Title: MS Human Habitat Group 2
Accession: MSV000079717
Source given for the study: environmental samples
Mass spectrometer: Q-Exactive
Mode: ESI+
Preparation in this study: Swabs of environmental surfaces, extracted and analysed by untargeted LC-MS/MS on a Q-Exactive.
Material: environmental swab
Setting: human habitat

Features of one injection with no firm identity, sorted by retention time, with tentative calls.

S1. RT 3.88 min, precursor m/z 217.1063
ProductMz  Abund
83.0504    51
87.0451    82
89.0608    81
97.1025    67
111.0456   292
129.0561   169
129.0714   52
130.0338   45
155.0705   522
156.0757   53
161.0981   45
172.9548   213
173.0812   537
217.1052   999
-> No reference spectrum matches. No confident formula. Small ions: 97.1025 C7H13+, 89.0608 C4H9O2+, 87.0451 C4H7O2+. Commonly read as 89.0608 (polyethylene glycol unit), though other structures fit.

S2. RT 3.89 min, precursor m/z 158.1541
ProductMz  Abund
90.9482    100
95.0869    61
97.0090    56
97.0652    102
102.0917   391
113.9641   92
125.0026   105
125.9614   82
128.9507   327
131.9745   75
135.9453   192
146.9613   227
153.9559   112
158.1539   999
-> Ion formula probably C9H20NO+.

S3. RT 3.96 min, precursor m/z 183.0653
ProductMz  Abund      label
84.9602    263
95.0496    709        C6H7O+ (C3H4O3 lost)
95.0859    199        C7H11+ (C2O4 lost)
105.0338   266        C7H5O+ (C2H6O3 lost)
113.9639   999
123.0442   910        C7H7O2+ (C2H4O2 lost)
123.0805   247
125.0599   318        C7H9O2+ (C2H2O2 lost)
131.9743   523
137.0977   228
153.0547   223        C8H9O3+ (CH2O lost)
155.0703   362        C8H11O3+ (CO lost)
159.9691   212
165.0933   283
-> Ion formula C9H11O4+; adduct and structure open. Class: Phenols.

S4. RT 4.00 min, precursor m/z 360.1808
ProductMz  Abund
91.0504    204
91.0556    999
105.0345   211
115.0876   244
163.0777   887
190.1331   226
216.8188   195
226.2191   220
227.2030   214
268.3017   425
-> Ion formula C20H26NO5+; adduct and structure open. A better scan would help confirm this.

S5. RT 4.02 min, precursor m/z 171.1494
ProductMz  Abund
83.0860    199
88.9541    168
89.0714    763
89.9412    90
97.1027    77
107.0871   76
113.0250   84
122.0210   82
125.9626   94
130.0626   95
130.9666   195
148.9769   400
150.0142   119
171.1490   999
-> Ion formula probably C9H19N2O+.

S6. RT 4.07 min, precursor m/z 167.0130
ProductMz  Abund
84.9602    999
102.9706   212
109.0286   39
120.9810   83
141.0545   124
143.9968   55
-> Likely calcium adduct ion: CaC5H7N2O2+.

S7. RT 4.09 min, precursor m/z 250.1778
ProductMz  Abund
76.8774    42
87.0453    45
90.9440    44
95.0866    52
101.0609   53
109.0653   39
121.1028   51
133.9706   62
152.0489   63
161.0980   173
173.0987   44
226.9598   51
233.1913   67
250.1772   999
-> Ion formula C13H25NNaO2+; adduct and structure open. Another ion of the same compound would help confirm this.

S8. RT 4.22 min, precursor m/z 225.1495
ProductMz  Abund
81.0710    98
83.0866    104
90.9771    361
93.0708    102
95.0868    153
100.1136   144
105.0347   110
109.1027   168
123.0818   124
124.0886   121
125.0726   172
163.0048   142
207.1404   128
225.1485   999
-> Ion formula probably C13H21O3+. Another ion of the same compound would help confirm this.

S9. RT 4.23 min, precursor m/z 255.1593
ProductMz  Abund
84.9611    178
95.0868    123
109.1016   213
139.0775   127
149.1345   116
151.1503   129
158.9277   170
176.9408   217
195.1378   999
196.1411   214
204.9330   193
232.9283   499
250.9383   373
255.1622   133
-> Ion formula C14H23O4+; adduct and structure open. A better scan would help confirm this. Some main peaks are unassigned, so the spectrum may be mixed.

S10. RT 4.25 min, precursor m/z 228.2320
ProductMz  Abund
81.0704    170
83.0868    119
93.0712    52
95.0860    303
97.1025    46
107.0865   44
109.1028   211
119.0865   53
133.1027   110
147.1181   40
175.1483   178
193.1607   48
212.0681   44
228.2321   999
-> Ion formula probably C14H30NO+.

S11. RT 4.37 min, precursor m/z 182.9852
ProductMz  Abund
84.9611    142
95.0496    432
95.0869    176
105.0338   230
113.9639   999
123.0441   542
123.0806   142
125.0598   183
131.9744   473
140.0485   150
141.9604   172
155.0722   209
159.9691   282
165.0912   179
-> Likely iron adduct ion: FeC5H7N2O2+. A better scan would help confirm this.

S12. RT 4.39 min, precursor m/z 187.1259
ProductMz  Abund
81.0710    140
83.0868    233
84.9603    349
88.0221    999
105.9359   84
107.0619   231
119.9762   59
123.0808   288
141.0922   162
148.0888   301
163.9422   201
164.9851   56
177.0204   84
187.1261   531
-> Ion formula probably C9H19N2S+.

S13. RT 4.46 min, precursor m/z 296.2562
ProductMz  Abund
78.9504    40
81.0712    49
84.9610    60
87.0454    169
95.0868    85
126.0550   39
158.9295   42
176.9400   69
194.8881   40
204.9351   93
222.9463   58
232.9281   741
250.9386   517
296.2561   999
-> Likely inorganic or metal-containing ion.

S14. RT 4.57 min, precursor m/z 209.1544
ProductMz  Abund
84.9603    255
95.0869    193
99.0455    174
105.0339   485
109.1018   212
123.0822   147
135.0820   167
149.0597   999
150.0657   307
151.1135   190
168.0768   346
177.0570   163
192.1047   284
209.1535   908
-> Ion formula C13H21O2+; adduct and structure open. A better scan would help confirm this. Some main peaks are unassigned, so the spectrum may be mixed.

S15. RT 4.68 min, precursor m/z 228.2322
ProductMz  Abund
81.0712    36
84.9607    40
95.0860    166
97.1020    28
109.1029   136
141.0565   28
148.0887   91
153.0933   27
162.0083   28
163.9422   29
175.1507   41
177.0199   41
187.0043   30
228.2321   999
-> Ion formula probably C14H30NO+.

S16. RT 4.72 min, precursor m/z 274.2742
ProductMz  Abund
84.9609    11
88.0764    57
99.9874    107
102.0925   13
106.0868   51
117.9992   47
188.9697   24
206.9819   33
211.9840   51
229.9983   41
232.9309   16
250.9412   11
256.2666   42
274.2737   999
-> Ion formula C16H36NO2+; adduct and structure open.

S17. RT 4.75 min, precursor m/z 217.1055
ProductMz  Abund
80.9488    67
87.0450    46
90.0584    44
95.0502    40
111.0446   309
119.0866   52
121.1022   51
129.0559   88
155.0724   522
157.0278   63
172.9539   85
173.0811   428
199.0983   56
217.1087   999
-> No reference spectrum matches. No confident formula. Small ions: 119.0866 C9H11+.

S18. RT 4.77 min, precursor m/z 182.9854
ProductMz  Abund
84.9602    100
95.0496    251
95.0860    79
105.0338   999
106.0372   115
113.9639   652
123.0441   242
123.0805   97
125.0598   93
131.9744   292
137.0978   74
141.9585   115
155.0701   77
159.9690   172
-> Likely iron adduct ion: FeC5H7N2O2+.

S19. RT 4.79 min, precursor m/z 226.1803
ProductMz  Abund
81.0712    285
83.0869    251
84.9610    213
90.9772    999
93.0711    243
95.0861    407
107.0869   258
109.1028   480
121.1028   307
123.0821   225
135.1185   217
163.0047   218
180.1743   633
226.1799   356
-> Ion formula probably C13H24NO2+. Some main peaks are unassigned, so the spectrum may be mixed.

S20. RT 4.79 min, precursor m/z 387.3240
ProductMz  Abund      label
89.0609    39
115.0868   999        C5H11N2O+
116.0722   117
116.0911   45
254.2495   50         C16H32NO+
351.3032   44         C21H39N2O2+ (2 H2O lost)
369.3178   116
387.3273   33         precursor
-> Tentatively 3-hydroxyhexadecanoyl ornithine, CCCCCCCCCCCCCC(O)CC(=O)NC(CCCN)C(=O)O or a related isomer (C21H42N2O4, [M+H]+). Class: Carboxylic acids and derivatives.
Candidates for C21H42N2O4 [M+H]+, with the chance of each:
0.61 3-hydroxyhexadecanoyl ornithine, CCCCCCCCCCCCCC(O)CC(=O)NC(CCCN)C(=O)O
0.39 not listed

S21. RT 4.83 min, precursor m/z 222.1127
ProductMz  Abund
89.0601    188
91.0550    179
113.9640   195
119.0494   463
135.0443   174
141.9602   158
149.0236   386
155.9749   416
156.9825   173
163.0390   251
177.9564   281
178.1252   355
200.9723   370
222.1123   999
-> Ion formula probably C12H16NO3+.

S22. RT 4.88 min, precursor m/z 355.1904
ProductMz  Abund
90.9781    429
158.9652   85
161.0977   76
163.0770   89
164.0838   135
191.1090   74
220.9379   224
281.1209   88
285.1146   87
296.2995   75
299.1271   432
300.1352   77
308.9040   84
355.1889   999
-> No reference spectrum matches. No confident formula. Neutral losses: C4H8 to 299.1271.

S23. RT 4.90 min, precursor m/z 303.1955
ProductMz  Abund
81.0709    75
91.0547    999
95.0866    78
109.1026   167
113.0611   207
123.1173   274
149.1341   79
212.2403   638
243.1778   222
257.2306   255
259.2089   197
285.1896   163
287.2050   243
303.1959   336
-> Ion formula C19H27O3+; adduct and structure open.

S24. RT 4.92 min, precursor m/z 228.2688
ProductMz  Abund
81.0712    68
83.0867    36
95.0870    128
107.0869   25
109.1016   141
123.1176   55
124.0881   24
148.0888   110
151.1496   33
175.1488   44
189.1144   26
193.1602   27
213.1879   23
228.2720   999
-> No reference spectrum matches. No confident formula.

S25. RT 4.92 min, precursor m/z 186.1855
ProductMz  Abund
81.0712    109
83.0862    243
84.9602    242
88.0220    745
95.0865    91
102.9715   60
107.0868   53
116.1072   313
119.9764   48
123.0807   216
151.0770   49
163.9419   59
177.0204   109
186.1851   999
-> Ion formula probably C11H24NO+.

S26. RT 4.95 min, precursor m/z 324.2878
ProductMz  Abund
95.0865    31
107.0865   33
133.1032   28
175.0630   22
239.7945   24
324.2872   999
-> Ion formula C18H39NNaO2+; adduct and structure open. Another ion of the same compound would help confirm this.

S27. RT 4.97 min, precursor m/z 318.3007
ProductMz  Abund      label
81.0711    15
88.0768    31         C4H10NO+
89.0610    22
93.0709    15         C7H9+
107.0869   15
113.0611   20
118.0875   26         C5H12NO2+
122.0824   50         C4H12NO3+
270.2785   292        C17H36NO+ (CH4O2 lost)
271.2869   62
273.1888   21
276.1167   16
300.2930   26
318.2996   999        precursor
-> Ion formula probably C18H40NO3+.

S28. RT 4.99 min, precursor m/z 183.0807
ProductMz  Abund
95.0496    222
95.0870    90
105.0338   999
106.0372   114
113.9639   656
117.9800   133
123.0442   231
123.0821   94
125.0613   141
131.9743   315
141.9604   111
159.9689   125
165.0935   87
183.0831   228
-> C13H10O, seen as [M+H]+; assigned to Benzophenone, O=C(c1ccccc1)c1ccccc1. Some main peaks are unassigned, so the spectrum may be mixed.

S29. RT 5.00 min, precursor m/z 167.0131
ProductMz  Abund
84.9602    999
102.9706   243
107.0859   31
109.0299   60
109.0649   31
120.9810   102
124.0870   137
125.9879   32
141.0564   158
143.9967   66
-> Likely inorganic or metal-containing ion.
